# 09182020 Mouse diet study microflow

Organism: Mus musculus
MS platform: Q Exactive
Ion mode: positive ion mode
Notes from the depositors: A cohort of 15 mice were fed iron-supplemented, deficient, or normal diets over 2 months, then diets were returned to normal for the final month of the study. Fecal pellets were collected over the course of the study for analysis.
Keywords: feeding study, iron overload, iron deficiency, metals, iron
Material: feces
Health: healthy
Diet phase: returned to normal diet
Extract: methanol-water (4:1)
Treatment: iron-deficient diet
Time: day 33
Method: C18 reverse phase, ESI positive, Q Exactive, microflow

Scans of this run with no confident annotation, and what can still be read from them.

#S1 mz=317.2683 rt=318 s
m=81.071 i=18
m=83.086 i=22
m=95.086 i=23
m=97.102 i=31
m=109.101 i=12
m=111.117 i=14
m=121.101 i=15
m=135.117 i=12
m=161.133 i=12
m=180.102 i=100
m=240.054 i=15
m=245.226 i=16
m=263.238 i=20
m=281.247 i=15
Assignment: Likely formula C18H36O4 ([M+H]+, ion C18H37O4+). Likely class: Fatty Acyls. (p = 0.94).
Peak formulas, by exact mass: 263.238: C18H31O+ loss of 3 H2O; 245.226: C18H29+ loss of H8O4; 161.133: C12H17+ loss of C6H20O4; 135.117: C10H15+ loss of C8H22O4; 111.117: C8H15+; 109.101: C8H13+; 97.102: C7H13+; 95.086: C7H11+; 83.086: C6H11+; 81.071: C6H9+

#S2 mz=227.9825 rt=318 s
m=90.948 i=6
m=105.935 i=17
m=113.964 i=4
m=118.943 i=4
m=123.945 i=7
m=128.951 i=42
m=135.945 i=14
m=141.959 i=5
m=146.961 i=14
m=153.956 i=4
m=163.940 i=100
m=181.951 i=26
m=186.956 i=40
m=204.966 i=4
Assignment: Reads as inorganic or metal-containing ion. (p = 0.80)

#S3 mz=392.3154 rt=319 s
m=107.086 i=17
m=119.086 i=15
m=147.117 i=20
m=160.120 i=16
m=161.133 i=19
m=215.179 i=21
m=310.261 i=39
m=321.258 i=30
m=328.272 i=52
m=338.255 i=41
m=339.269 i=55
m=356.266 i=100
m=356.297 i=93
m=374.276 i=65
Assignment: Composition C24H42NO3+; not identified further. A better scan would help confirm this.

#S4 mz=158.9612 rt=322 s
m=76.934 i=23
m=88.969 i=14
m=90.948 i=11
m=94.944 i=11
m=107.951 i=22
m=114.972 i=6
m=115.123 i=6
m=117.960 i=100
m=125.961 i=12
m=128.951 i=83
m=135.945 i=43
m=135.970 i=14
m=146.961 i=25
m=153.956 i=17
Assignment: Reads as inorganic or metal-containing ion. (p = 0.80)

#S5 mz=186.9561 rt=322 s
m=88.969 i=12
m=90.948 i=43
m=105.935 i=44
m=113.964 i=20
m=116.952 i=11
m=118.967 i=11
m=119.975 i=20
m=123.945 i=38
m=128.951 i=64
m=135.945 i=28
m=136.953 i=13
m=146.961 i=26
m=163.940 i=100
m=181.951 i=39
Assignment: Reads as inorganic or metal-containing ion. (p = 0.80)

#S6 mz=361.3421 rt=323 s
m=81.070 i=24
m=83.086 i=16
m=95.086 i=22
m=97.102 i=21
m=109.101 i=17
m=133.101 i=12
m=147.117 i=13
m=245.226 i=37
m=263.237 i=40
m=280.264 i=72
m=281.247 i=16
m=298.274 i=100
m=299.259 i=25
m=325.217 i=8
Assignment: Candidate ion formulas, none certain: C20H45N2O3+ 0.37. Fragments with one fitting formula: 147.117 C11H15+, 133.101 C10H13+, 109.101 C8H13+, 97.102 C7H13+, 95.086 C7H11+, 83.086 C6H11+, 81.070 C6H9+.

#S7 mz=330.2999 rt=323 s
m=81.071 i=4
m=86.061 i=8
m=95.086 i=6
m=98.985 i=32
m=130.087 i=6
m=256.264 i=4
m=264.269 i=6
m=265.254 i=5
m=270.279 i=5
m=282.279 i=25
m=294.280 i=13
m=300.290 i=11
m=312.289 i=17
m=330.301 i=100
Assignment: Composition C19H40NO3+; not identified further. (p = 0.99).
Peak formulas, by exact mass: 330.301: C19H40NO3+ precursor; 312.289: C19H38NO2+ loss of H2O; 300.290: C18H38NO2+ loss of CH2O; 282.279: C18H36NO+ loss of CH4O2; 270.279: C17H36NO+ loss of C2H4O2; 265.254: C18H33O+ loss of CH7NO2; 264.269: C18H34N+ loss of CH6O3; 256.264: C16H34NO+ loss of C3H6O2; 130.087: C6H12NO2+; 95.086: C7H11+; 86.061: C4H8NO+; 81.071: C6H9+

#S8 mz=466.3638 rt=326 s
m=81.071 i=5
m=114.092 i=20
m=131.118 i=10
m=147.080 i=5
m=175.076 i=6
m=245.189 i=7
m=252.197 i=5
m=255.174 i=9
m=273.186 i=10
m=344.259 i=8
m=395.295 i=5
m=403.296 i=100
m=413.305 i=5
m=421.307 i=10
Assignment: Candidate ion formulas, none certain: C26H48N3O4+ 0.36. Losses from the precursor: C2H7N to 421.307. Fragments with one fitting formula: 131.118 C6H15N2O+, 114.092 C6H12NO+.
